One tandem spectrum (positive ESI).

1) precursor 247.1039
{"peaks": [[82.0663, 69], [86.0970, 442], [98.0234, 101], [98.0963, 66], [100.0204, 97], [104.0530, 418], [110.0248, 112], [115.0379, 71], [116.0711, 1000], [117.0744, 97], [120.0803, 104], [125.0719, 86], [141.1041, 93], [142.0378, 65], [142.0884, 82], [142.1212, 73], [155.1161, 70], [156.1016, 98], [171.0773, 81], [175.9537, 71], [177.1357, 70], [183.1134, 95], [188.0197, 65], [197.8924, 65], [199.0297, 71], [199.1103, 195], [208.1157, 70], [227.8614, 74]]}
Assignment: By mass alone: 171.0773 C7H11N2O3+, 116.0711 C5H10NO2+, 110.0248 C5H4NO2+, 98.0963 C6H12N+, 98.0234 C4H4NO2+, 86.0970 C5H12N+, 82.0663 C5H8N+. Formula: undetermined. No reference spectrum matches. Retention time: 1.5 min.

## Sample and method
Organism: Bacteroides fragilis
Instrument: maXis
Preparation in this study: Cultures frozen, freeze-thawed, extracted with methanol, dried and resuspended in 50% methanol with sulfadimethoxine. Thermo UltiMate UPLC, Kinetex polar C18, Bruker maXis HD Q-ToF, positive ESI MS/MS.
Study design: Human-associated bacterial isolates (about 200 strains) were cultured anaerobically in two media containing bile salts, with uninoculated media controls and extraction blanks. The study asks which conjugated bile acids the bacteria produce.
Run details: extract: methanol; medium: fecal culture medium with bile salts; method: polar C18 reverse phase, positive ESI, maXis Q-ToF; material: bacterial culture; time: 72 h anaerobic incubation; strain: Bacteroides fragilis CL05T00C42
Study: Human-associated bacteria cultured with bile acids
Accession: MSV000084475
